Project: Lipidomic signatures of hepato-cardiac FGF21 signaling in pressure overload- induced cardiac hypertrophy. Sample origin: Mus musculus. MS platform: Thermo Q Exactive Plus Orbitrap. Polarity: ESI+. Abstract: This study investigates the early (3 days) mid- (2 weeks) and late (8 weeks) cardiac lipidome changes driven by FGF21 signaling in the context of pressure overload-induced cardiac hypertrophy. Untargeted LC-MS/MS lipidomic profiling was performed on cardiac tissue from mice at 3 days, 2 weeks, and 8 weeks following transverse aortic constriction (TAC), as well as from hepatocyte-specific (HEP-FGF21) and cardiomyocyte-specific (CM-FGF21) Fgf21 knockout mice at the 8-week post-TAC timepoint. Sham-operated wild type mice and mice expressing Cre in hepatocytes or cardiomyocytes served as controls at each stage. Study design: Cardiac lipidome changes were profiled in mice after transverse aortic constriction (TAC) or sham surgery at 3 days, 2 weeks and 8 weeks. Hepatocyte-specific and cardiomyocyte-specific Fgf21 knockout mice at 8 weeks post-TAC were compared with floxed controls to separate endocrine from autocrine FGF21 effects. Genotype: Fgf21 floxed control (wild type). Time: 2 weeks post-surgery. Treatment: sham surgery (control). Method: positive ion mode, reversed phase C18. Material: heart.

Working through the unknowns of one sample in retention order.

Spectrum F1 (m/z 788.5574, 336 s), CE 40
mz=647.5024 int=100.00
mz=67.0550 int=44.80 [C5H7+]
mz=81.0704 int=37.35 [C6H9+]
mz=91.0547 int=35.94 [C7H7+]
mz=79.0548 int=27.00 [C6H7+]
mz=95.0859 int=25.12 [C7H11+]
mz=93.0703 int=19.85 [C7H9+]
mz=184.0730 int=16.28 [C5H15NO4P+]
mz=105.0701 int=16.24 [C8H9+]
mz=131.0855 int=10.16 [C10H11+]
mz=119.0856 int=9.89 [C9H11+]
mz=117.0700 int=9.86 [C9H9+]
mz=69.0705 int=8.72 [C5H9+]
mz=107.0857 int=8.36 [C8H11+]
mz=55.0551 int=8.34 [C4H7+]
mz=109.1014 int=8.05 [C8H13+]
mz=133.1010 int=6.03 [C10H13+]
mz=121.1012 int=5.62 [C9H13+]
mz=129.0698 int=5.15 [C10H9+]
mz=86.0969 int=4.40 [C5H12N+]
mz=145.1010 int=4.31 [C11H13+]
mz=65.0393 int=4.12 [C5H5+]
mz=337.2724 int=3.95
mz=143.0851 int=3.63
mz=83.0861 int=3.53
mz=354.2785 int=3.19
mz=124.9997 int=3.14
Which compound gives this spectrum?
Tentative composition C46H79NO7P+. The spectrum may be mixed.

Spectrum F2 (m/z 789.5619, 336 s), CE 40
mz=648.5056 int=100.00
mz=67.0549 int=37.50 [C5H7+]
mz=91.0546 int=29.96 [C7H7+]
mz=81.0704 int=29.69 [C6H9+]
mz=79.0548 int=23.90 [C6H7+]
mz=95.0859 int=19.24 [C7H11+]
mz=93.0703 int=15.71 [C7H9+]
mz=184.0730 int=13.32 [C9H12O4+•]
mz=105.0701 int=12.37 [C8H9+]
mz=131.0854 int=7.85 [C10H11+]
mz=117.0700 int=7.22 [C9H9+]
mz=69.0706 int=7.14 [C5H9+]
mz=119.0856 int=7.03 [C9H11+]
mz=55.0551 int=6.79 [C4H7+]
mz=107.0857 int=6.75 [C8H11+]
mz=109.1014 int=6.09 [C8H13+]
mz=647.5027 int=5.91 [C36H72O7P+]
mz=92.0579 int=4.66
mz=82.0737 int=4.57
mz=133.1010 int=4.24 [C10H13+]
mz=68.0583 int=3.80
mz=86.0969 int=3.73
mz=145.1008 int=3.60
mz=121.1012 int=3.59
mz=129.0700 int=3.59
mz=65.0393 int=3.47
mz=80.0582 int=3.23
mz=96.0892 int=3.17
Annotation?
Tentative composition C43H82O10P+. This ion alone may not settle the call. The spectrum may be mixed.

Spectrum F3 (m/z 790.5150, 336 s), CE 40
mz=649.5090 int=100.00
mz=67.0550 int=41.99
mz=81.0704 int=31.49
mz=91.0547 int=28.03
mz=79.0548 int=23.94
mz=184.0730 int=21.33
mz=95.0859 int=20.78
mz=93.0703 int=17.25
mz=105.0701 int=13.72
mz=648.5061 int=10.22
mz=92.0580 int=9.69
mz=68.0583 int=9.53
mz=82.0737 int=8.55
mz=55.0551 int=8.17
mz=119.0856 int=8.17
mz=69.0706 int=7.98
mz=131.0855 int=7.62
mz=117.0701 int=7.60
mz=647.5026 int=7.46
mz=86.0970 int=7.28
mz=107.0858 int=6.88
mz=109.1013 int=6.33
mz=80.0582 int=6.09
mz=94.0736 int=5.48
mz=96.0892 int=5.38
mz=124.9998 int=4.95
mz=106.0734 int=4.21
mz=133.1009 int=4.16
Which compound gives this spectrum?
Fragments with one fitting formula: 131.0855 C10H11+, 119.0856 C9H11+, 117.0701 C9H9+, 109.1013 C8H13+, 107.0858 C8H11+, 105.0701 C8H9+, 95.0859 C7H11+, 93.0703 C7H9+, 91.0547 C7H7+, 86.0970 C5H12N+, 81.0704 C6H9+, 79.0548 C6H7+, 69.0706 C5H9+, 67.0550 C5H7+, 55.0551 C4H7+. No confident formula. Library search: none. The spectrum may be mixed.

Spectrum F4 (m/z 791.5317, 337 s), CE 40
mz=650.5122 int=100.00
mz=67.0550 int=43.14 [C5H7+]
mz=184.0730 int=36.79 [C5H15NO4P+]
mz=81.0704 int=36.47 [C6H9+]
mz=91.0547 int=31.40 [C7H7+]
mz=79.0548 int=28.81 [C6H7+]
mz=95.0859 int=22.58 [C7H11+]
mz=93.0703 int=19.15 [C7H9+]
mz=648.5060 int=17.58
mz=649.5101 int=16.67
mz=105.0701 int=14.75 [C8H9+]
mz=92.0580 int=13.87
mz=86.0970 int=12.96 [C5H12N+]
mz=68.0583 int=12.82
mz=82.0737 int=11.05
mz=80.0582 int=9.78
mz=96.0893 int=9.34
mz=124.9998 int=9.13 [C2H6O4P+]
mz=69.0706 int=8.26 [C5H9+]
mz=55.0551 int=8.03 [C4H7+]
mz=117.0700 int=7.88 [C9H9+]
mz=119.0854 int=7.79 [C9H11+]
mz=94.0736 int=7.64
mz=107.0858 int=6.87 [C8H11+]
mz=131.0854 int=6.87 [C10H11+]
mz=109.1015 int=6.27 [C8H13+]
mz=185.0768 int=5.99
mz=106.0735 int=5.42
Which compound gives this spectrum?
Tentative composition C44H76N2O8P+. This ion alone may not settle the call.

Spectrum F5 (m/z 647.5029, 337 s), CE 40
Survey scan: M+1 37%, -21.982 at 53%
mz=67.0550 int=100.00 [C5H7+]
mz=81.0704 int=81.84 [C6H9+]
mz=91.0547 int=78.17 [C7H7+]
mz=647.5022 int=67.87 [C43H67O4+ precursor]
mz=79.0548 int=62.60 [C6H7+]
mz=95.0859 int=52.78 [C7H11+]
mz=93.0703 int=48.27 [C7H9+]
mz=105.0701 int=33.94 [C8H9+]
mz=131.0854 int=22.57 [C10H11+]
mz=117.0699 int=22.49 [C9H9+]
mz=119.0856 int=21.42 [C9H11+]
mz=55.0551 int=19.02 [C4H7+]
mz=107.0857 int=18.69 [C8H11+]
mz=109.1014 int=17.57 [C8H13+]
mz=69.0706 int=16.61 [C5H9+]
mz=133.1010 int=13.27 [C10H13+]
mz=121.1012 int=11.99 [C9H13+]
mz=53.0395 int=11.15 [C4H5+]
mz=129.0698 int=10.86 [C10H9+]
mz=145.1009 int=10.40 [C11H13+]
mz=65.0393 int=8.45 [C5H5+]
mz=83.0861 int=7.87 [C6H11+]
mz=123.1168 int=7.58 [C9H15+]
mz=143.0853 int=7.48 [C11H11+]
mz=263.2364 int=7.42 [C18H31O+]
mz=135.1166 int=6.42 [C10H15+]
mz=161.1321 int=6.27 [C12H17+]
mz=147.1166 int=6.22 [C11H15+]
Best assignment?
Ion C43H67O4+, likely [M+H-H2O]+ of C43H68O5; structure open.

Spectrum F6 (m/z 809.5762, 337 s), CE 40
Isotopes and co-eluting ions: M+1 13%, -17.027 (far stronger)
mz=184.0730 int=100.00 [C5H15NO4P+]
mz=86.0969 int=34.20 [C5H12N+]
mz=185.0766 int=29.03
mz=124.9998 int=23.40 [C2H6O4P+]
mz=186.0775 int=19.21
mz=87.1002 int=9.19
mz=60.0816 int=6.56 [C3H10N+]
mz=98.9845 int=4.56 [H4O4P+]
mz=71.0736 int=4.53
mz=127.0040 int=3.45
Which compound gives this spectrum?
Tentative composition C45H82N2O8P+.

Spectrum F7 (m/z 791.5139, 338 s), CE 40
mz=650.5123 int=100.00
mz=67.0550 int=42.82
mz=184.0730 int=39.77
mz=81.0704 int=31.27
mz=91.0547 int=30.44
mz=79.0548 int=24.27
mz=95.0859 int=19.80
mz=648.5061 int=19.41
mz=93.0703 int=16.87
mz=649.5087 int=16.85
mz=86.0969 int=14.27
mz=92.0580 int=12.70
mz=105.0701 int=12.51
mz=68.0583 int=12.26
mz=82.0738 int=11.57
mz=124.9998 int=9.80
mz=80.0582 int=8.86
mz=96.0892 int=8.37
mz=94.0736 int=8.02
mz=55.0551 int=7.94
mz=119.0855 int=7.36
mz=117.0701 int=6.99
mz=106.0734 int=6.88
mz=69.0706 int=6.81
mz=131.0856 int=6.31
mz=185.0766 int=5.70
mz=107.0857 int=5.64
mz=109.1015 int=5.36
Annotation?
Fragments with one fitting formula: 131.0856 C10H11+, 119.0855 C9H11+, 117.0701 C9H9+, 109.1015 C8H13+, 107.0857 C8H11+, 105.0701 C8H9+, 95.0859 C7H11+, 93.0703 C7H9+, 91.0547 C7H7+, 86.0969 C5H12N+, 81.0704 C6H9+, 79.0548 C6H7+, 69.0706 C5H9+, 67.0550 C5H7+, 55.0551 C4H7+. No confident formula. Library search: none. The spectrum may be mixed.

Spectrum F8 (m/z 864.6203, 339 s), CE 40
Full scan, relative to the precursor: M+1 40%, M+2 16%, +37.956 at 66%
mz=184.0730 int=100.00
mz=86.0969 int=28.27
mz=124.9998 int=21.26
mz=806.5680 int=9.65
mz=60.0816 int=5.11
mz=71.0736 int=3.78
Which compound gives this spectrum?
Fragments with one fitting formula: 86.0969 C5H12N+, 60.0816 C3H10N+. No confident formula. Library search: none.

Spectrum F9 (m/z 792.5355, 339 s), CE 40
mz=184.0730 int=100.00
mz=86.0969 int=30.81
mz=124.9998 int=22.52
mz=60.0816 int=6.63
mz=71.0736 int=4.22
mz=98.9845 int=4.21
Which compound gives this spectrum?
A weak lead: PE 40:7, C45H76NO8P, [M+H]+. The selected precursor is its M+2 isotope peak. The spectrum may be mixed.

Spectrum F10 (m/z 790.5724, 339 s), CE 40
mz=649.5091 int=100.00
mz=67.0550 int=40.84 [C5H7+]
mz=81.0705 int=32.15 [C6H9+]
mz=91.0547 int=28.81 [C7H7+]
mz=79.0548 int=24.73 [C6H7+]
mz=184.0730 int=22.57 [C5H15NO4P+]
mz=95.0860 int=20.42 [C7H11+]
mz=93.0703 int=17.99 [C7H9+]
mz=105.0702 int=12.96 [C8H9+]
mz=648.5067 int=10.42
mz=92.0580 int=10.18
mz=119.0856 int=8.32 [C9H11+]
mz=55.0551 int=8.02 [C4H7+]
mz=82.0738 int=7.90
mz=68.0583 int=7.86
mz=69.0706 int=7.80 [C5H9+]
mz=86.0969 int=7.73 [C5H12N+]
mz=131.0854 int=7.63 [C10H11+]
mz=117.0701 int=7.48 [C9H9+]
mz=647.5037 int=6.77
mz=107.0858 int=6.64 [C8H11+]
mz=109.1014 int=6.24 [C8H13+]
mz=80.0582 int=6.23
mz=96.0892 int=5.91
mz=124.9998 int=5.87 [C2H6O4P+]
mz=133.1011 int=4.37 [C10H13+]
mz=65.0394 int=4.29 [C5H5+]
mz=94.0736 int=4.12
Best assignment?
Likely the lipid PC O-38:7 (C46H80NO7P, [M+H]+). A better scan would help confirm this. The spectrum may be mixed.

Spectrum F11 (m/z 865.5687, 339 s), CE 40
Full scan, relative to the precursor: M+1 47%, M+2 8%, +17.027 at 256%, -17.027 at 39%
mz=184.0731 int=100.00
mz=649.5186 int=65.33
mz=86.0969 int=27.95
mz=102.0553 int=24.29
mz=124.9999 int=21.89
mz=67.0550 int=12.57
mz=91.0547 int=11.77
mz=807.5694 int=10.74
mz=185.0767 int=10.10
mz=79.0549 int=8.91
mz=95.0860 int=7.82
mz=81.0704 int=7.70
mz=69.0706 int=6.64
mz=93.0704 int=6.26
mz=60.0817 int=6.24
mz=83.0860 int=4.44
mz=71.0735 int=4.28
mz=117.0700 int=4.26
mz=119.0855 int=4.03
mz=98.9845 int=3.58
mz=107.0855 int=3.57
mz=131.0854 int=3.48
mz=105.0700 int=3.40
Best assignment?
Fragments with one fitting formula: 102.0553 C4H8NO2+, 95.0860 C7H11+, 93.0704 C7H9+, 91.0547 C7H7+, 86.0969 C5H12N+, 81.0704 C6H9+, 79.0549 C6H7+, 69.0706 C5H9+, 67.0550 C5H7+, 60.0817 C3H10N+. No confident formula. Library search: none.

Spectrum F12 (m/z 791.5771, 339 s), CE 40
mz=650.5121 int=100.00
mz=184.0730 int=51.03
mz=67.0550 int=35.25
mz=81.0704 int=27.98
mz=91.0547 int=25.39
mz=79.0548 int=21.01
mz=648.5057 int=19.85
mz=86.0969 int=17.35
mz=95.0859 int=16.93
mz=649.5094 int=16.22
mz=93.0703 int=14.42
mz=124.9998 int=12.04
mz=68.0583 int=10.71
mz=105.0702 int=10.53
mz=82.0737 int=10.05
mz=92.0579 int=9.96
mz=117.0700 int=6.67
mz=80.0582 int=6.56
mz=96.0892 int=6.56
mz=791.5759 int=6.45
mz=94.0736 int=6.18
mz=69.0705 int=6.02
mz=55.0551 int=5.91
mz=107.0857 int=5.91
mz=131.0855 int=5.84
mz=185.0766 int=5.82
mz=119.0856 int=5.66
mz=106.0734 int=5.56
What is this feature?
Likely the lipid PC O-38:7 (C46H80NO7P, [M+H]+). The selected precursor is its M+1 isotope peak. The spectrum may be mixed.

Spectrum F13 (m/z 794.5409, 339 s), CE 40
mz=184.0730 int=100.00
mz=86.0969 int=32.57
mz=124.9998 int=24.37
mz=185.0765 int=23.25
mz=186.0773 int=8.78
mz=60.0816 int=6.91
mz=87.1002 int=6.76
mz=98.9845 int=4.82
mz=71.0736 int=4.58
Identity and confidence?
Fragments with one fitting formula: 86.0969 C5H12N+, 60.0816 C3H10N+. No confident formula. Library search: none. The spectrum may be mixed.

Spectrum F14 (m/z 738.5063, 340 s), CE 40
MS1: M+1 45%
mz=597.4865 int=100.00
mz=311.2572 int=42.87 [C19H35O3+]
mz=67.0549 int=34.99 [C5H7+]
mz=81.0705 int=34.99 [C6H9+]
mz=91.0547 int=32.79 [C7H7+]
mz=79.0549 int=30.03 [C6H7+]
mz=95.0860 int=24.21 [C7H11+]
mz=69.0706 int=23.78 [C5H9+]
mz=105.0701 int=17.58 [C8H9+]
mz=184.0732 int=16.72 [C5H15NO4P+]
mz=93.0704 int=16.37 [C7H9+]
mz=55.0551 int=16.26 [C4H7+]
mz=119.0854 int=15.15 [C9H11+]
mz=83.0860 int=12.08 [C6H11+]
mz=121.1010 int=9.53 [C9H13+]
mz=107.0858 int=9.33 [C8H11+]
mz=97.1015 int=6.77 [C7H13+]
mz=133.1013 int=6.70 [C10H13+]
mz=135.1169 int=6.39 [C10H15+]
mz=203.1786 int=6.18
mz=86.0970 int=6.16 [C5H12N+]
mz=109.1014 int=6.12 [C8H13+]
mz=53.0394 int=5.74 [C4H5+]
mz=97.0652 int=5.46 [C6H9O+]
mz=57.0706 int=5.30 [C4H9+]
mz=117.0697 int=4.97 [C9H9+]
mz=131.0856 int=4.73 [C10H11+]
mz=123.1167 int=3.95
Which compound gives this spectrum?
Ion formula C41H73NO8P+; adduct and structure open.

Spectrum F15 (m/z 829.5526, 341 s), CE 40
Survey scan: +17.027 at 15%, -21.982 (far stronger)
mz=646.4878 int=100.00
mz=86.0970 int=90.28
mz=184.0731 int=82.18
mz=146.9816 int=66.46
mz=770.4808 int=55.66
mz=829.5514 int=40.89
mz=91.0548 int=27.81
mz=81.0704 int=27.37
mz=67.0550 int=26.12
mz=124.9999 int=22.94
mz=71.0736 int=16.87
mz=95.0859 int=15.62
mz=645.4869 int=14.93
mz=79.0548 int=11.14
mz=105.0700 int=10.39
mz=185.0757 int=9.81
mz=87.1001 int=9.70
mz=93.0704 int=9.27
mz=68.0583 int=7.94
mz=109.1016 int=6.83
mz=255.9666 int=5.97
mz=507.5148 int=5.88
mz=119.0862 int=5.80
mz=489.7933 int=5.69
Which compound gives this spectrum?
Likely the lipid PC 38:6 (C46H80NO8P, [M+Na]+). The selected precursor is its M+1 isotope peak.

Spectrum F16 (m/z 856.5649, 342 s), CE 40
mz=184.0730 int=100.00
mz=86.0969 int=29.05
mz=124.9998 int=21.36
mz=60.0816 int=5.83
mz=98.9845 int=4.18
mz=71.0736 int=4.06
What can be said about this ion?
Fragments with one fitting formula: 86.0969 C5H12N+, 60.0816 C3H10N+. No confident formula. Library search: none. The spectrum may be mixed.

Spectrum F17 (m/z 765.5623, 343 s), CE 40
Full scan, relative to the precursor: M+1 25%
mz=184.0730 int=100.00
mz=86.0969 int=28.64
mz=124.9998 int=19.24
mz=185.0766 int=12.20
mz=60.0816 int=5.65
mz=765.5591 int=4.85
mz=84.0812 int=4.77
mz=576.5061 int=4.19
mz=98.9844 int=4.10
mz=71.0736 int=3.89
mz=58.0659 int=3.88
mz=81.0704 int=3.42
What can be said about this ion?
Likely the lipid PC O-36:6 (C44H78NO7P, [M+H]+). The selected precursor is its M+1 isotope peak.

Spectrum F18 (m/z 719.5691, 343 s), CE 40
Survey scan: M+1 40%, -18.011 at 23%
mz=184.0730 int=100.00 [C5H15NO4P+]
mz=86.0969 int=31.25 [C5H12N+]
mz=124.9998 int=19.96 [C2H6O4P+]
mz=60.0816 int=6.06 [C3H10N+]
mz=98.9846 int=3.80
mz=71.0737 int=3.13
mz=104.1072 int=3.12
Annotation?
Ion C39H80N2O7P+, likely [M+H]+ of C39H79N2O7P; structure open.

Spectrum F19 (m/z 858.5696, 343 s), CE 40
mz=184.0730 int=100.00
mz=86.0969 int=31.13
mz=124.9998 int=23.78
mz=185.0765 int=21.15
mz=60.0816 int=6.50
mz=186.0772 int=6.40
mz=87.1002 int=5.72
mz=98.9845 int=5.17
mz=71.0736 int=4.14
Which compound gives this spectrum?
Fragments with one fitting formula: 86.0969 C5H12N+, 60.0816 C3H10N+. No confident formula. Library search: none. The spectrum may be mixed.
